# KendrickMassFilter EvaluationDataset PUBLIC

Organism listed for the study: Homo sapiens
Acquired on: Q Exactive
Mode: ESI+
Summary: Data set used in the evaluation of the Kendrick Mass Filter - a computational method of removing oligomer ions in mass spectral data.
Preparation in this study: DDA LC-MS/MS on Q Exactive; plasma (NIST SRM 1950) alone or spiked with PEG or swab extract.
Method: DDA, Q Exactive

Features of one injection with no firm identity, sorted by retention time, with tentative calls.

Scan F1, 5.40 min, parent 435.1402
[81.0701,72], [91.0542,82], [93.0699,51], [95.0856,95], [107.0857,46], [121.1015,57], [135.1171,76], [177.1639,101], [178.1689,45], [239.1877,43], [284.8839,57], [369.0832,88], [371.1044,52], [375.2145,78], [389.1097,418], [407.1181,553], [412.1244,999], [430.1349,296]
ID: Low-mass fragments fit 135.1171 C10H15+, 121.1015 C9H13+, 95.0856 C7H11+, 93.0699 C7H9+, 91.0542 C7H7+, 81.0701 C6H9+.

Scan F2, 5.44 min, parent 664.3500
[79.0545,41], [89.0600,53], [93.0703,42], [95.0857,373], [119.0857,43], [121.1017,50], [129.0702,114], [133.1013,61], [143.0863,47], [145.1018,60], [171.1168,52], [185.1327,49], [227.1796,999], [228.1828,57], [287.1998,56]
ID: Low-mass fragments fit 171.1168 C13H15+, 133.1013 C10H13+, 129.0702 C10H9+, 95.0857 C7H11+, 89.0600 C4H9O2+.

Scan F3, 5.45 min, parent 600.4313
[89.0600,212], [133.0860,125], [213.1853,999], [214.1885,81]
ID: Ion C29H62NO11+, likely [M+NH4]+ of C29H58O11; structure open. (p = 0.86).
Peak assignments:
  m/z 89.0600 C4H9O2+
  m/z 133.0860 C6H13O3+
  m/z 213.1853 C13H25O2+
Structure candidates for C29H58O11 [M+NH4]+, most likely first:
  CCCCCCCCCCC(=O)OCCOCCOCCOCCOCCOCCOCCOCCOCCO (in silico): 19%
  none of these: 81%

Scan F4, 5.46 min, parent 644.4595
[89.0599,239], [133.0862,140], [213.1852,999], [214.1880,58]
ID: Ion C31H66NO12+, likely [M+NH4]+ of C31H62O12; structure open. Likely class: Fatty Acyls. (p = 0.87).
Peak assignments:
  m/z 89.0599 C4H9O2+
  m/z 133.0862 C6H13O3+
  m/z 213.1852 C13H25O2+
Structure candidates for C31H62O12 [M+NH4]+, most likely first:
  CCCCCCCCCCC(=O)OCCOCCOCCOCCOCCOCCOCCOCCOCCOCCO (in silico): 20%
  none of these: 80%

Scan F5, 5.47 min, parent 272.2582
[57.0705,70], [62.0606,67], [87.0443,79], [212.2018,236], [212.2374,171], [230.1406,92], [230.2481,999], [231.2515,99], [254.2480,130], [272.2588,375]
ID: [M+H]+ of C16H33NO2; a weak lead is N-dodecyl-N-(2-hydroxyethyl)acetamide, CCCCCCCCCCCCN(CCO)C(C)=O or something close to it. Likely class: Carboxylic acids and derivatives. (p = 0.66).
Peak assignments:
  m/z 57.0705 C4H9+
  m/z 62.0606 C2H8NO+
  m/z 87.0443 C4H7O2+ (loss of C12H27N)
  m/z 212.2018 C13H26NO+ (loss of C3H8O)
  m/z 212.2374 C14H30N+ (loss of C2H4O2)
  m/z 230.2481 C14H32NO+ (loss of C2H2O)
  m/z 254.2480 C16H32NO+ (loss of H2O)
  m/z 272.2588 precursor
Structure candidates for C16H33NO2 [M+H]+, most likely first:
  N-dodecyl-N-(2-hydroxyethyl)acetamide, CCCCCCCCCCCCN(CCO)C(C)=O: 66%
  none of these: 34%

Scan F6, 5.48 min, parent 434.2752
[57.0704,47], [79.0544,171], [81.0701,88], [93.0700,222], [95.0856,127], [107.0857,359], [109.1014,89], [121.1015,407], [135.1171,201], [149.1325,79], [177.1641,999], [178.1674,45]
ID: Ion C21H40NO8+, likely [M+NH4]+ of C21H36O8; structure open. (p = 0.75).
Peak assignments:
  m/z 57.0704 C4H9+
  m/z 79.0544 C6H7+
  m/z 81.0701 C6H9+
  m/z 93.0700 C7H9+
  m/z 95.0856 C7H11+
  m/z 107.0857 C8H11+
  m/z 109.1014 C8H13+
  m/z 121.1015 C9H13+
  m/z 135.1171 C10H15+
  m/z 149.1325 C11H17+
  m/z 177.1641 C13H21+

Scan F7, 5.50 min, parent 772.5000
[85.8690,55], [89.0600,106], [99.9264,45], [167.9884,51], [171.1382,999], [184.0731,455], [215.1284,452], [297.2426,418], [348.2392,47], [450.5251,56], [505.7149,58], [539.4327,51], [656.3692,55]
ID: Low-mass fragments fit 171.1382 C10H19O2+, 89.0600 C4H9O2+.

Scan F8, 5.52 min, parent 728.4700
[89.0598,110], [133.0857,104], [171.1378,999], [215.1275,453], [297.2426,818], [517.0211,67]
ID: Tentative formulas, best first: C35H71NO12P+, score 0.28. Low-mass fragments fit 171.1378 C10H19O2+, 133.0857 C6H13O3+, 89.0598 C4H9O2+.

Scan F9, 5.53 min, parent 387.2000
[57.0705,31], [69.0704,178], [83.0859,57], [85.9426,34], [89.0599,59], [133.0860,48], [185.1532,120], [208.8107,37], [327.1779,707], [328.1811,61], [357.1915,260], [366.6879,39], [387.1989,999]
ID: Precursor loses C2H4O2 to 327.1779. Low-mass fragments fit 133.0860 C6H13O3+, 89.0599 C4H9O2+, 83.0859 C6H11+, 69.0704 C5H9+.

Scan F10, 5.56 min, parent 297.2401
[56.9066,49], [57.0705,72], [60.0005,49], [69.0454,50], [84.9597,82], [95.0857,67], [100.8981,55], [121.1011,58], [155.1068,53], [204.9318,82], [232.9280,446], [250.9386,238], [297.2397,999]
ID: Likely inorganic or metal-containing ion. (p = 0.80)

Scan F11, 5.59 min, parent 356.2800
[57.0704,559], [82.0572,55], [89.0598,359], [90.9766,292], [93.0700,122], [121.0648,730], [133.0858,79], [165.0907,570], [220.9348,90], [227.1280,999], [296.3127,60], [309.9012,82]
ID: Likely CC(C)(C)CC(C)(C)c1ccc(OCCOCCOCCO)cc1 (C20H34O4, [M+NH4]+). (p = 0.72).
Peak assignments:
  m/z 57.0704 C4H9+ from *C(C)(C)C
  m/z 93.0700 C7H9+
  m/z 121.0648 C8H9O+
  m/z 165.0907 C10H13O2+ (loss of C10H25NO2)
  m/z 227.1280 C12H19O4+ from *c1ccc(OCCOCCOCCO)cc1
Structure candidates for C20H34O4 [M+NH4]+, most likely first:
  CC(C)(C)CC(C)(C)c1ccc(OCCOCCOCCO)cc1: 72%
  none of these: 28%

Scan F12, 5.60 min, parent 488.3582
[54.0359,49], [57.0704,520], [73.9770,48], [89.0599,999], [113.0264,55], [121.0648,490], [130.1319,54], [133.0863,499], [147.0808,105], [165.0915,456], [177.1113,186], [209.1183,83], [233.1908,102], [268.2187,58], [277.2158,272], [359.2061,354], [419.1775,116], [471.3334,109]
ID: Likely CC(C)(C)CC(C)(C)c1ccc(OCCOCCOCCOCCOCCOCCO)cc1 (C26H46O7, [M+NH4]+). (p = 0.77).
Peak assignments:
  m/z 57.0704 C4H9+ from *C(C)(C)C
  m/z 121.0648 C8H9O+
  m/z 147.0808 C10H11O+
  m/z 165.0915 C10H13O2+
  m/z 209.1183 C12H17O3+
  m/z 233.1908 C16H25O+ from *CCOc1ccc(C(C)(C)CC(C)(C)C)cc1
  m/z 359.2061 C18H31O7+ from *c1ccc(OCCOCCOCCOCCOCCOCCO)cc1
  m/z 471.3334 C26H47O7+ (loss of NH3)
Structure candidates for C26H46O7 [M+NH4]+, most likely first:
  CC(C)(C)CC(C)(C)c1ccc(OCCOCCOCCOCCOCCOCCO)cc1: 77%
  none of these: 23%

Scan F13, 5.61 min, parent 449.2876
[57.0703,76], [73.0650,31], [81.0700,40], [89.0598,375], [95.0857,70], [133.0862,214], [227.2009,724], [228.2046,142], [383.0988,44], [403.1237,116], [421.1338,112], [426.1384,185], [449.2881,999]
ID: Likely CC(C)(C)CC(C)(C)c1ccc(OCCOCCOCCOCCOCCO)cc1 (C24H42O6, [M+Na]+). This ion alone may not settle the call. (p = 0.72).
Peak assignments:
  m/z 57.0703 C4H9+ from *C(C)(C)C
  m/z 73.0650 C4H9O+
  m/z 81.0700 C6H9+
  m/z 95.0857 C7H11+
  m/z 227.2009 C14H27O2+
  m/z 449.2881 precursor

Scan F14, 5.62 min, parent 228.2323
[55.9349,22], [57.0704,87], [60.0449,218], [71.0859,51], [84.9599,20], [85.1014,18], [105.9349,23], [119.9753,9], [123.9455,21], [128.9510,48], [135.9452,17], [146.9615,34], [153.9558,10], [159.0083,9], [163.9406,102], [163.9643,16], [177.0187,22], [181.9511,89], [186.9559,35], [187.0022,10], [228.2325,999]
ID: [M+H]+ of C14H29NO; a weak lead is N-dodecylacetamide, CCCCCCCCCCCCNC(C)=O or something close to it.

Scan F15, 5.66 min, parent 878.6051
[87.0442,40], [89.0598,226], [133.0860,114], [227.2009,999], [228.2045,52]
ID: [M+NH4]+ of C42H84O17; probably CCCCCCCCCCCC(=O)OCCOCCOCCOCCOCCOCCOCCOCCOCCOCCOCCOCCOCCOCCOCCO or a near isomer. (p = 0.75).
Peak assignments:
  m/z 87.0442 C4H7O2+
  m/z 89.0598 C4H9O2+
  m/z 133.0860 C6H13O3+
  m/z 227.2009 C14H27O2+
Structure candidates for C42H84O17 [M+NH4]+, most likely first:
  CCCCCCCCCCCC(=O)OCCOCCOCCOCCOCCOCCOCCOCCOCCOCCOCCOCCOCCOCCOCCO: 75%
  none of these: 25%

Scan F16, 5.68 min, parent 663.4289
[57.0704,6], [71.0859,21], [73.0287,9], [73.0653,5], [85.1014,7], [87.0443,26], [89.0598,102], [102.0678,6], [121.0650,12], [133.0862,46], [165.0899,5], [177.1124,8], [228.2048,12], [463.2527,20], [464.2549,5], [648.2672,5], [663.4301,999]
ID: Low-mass fragments fit 133.0862 C6H13O3+, 121.0650 C8H9O+, 89.0598 C4H9O2+, 87.0443 C4H7O2+, 85.1014 C6H13+, 73.0287 C3H5O2+, 71.0859 C5H11+, 57.0704 C4H9+. Possible markers: 133.0862 (polyethylene glycol unit), 89.0598 (polyethylene glycol unit).

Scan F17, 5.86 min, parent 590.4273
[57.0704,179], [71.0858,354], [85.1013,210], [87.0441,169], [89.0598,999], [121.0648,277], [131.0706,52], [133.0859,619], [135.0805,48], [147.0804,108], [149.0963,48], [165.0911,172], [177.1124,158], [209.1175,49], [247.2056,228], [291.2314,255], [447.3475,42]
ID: [M+NH4]+ of C31H56O9; a weak lead is CCCCCCCCCc1ccc(OCCOCCOCCOCCOCCOCCOCCOCCO)cc1 or something close to it. (p = 0.52).
Peak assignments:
  m/z 57.0704 C4H9+
  m/z 71.0858 C5H11+
  m/z 85.1013 C6H13+
  m/z 87.0441 C4H7O2+
  m/z 121.0648 C8H9O+
  m/z 131.0706 C6H11O3+
  m/z 135.0805 C9H11O+
  m/z 147.0804 C10H11O+
  m/z 149.0963 C10H13O+
  m/z 165.0911 C10H13O2+
  m/z 209.1175 C12H17O3+
  m/z 247.2056 C17H27O+
  m/z 291.2314 C19H31O2+
  m/z 447.3475 C28H47O4+ (loss of C3H13NO5)
Structure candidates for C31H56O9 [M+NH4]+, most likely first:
  CCCCCCCCCc1ccc(OCCOCCOCCOCCOCCOCCOCCOCCO)cc1: 30%
  CCCCCCC(C)(C)c1ccc(OCCOCCOCCOCCOCCOCCOCCOCCO)cc1: 20%
  none of these: 50%

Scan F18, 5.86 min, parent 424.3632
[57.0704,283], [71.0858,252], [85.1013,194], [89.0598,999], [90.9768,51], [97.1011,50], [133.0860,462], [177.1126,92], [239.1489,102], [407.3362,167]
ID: [M+NH4]+ of C22H46O6; a weak lead is Laureth-5, CCCCCCCCCCCCOCCOCCOCCOCCOCCO or something close to it. Likely class: Organooxygen compounds. (p = 0.69).
Peak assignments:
  m/z 57.0704 C4H9+
  m/z 71.0858 C5H11+
  m/z 85.1013 C6H13+
  m/z 97.1011 C7H13+
  m/z 239.1489 C10H23O6+ (loss of C12H27N)
  m/z 407.3362 C22H47O6+ (loss of NH3)
Structure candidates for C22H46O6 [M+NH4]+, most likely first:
  Laureth-5, CCCCCCCCCCCCOCCOCCOCCOCCOCCO: 69%
  CCCCCC(C)CCCCCOCCOCCOCCOCCOCCO: 7%
  CCCCCCCCC(C)CCOCCOCCOCCOCCOCCO: 6%
  CCCCCCC(C)CCCCOCCOCCOCCOCCOCCO: 3%
  none of these: 15%

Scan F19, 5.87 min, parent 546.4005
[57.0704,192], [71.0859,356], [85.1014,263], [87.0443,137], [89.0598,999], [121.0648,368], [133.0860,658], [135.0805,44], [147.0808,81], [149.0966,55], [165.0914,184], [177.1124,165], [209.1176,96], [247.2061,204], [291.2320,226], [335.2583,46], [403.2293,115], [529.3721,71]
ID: [M+NH4]+ of C29H52O8; a weak lead is CCCCCCCCCc1ccc(OCCOCCOCCOCCOCCOCCOCCO)cc1 or something close to it. (p = 0.52).
Peak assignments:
  m/z 57.0704 C4H9+
  m/z 71.0859 C5H11+
  m/z 85.1014 C6H13+
  m/z 87.0443 C4H7O2+
  m/z 121.0648 C8H9O+
  m/z 135.0805 C9H11O+
  m/z 147.0808 C10H11O+
  m/z 149.0966 C10H13O+
  m/z 165.0914 C10H13O2+
  m/z 209.1176 C12H17O3+
  m/z 247.2061 C17H27O+
  m/z 291.2320 C19H31O2+
Structure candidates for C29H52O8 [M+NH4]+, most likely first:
  CCCCCCCCCc1ccc(OCCOCCOCCOCCOCCOCCOCCO)cc1: 22%
  CCCCCCC(C)(C)c1ccc(OCCOCCOCCOCCOCCOCCOCCO)cc1: 18%
  none of these: 60%
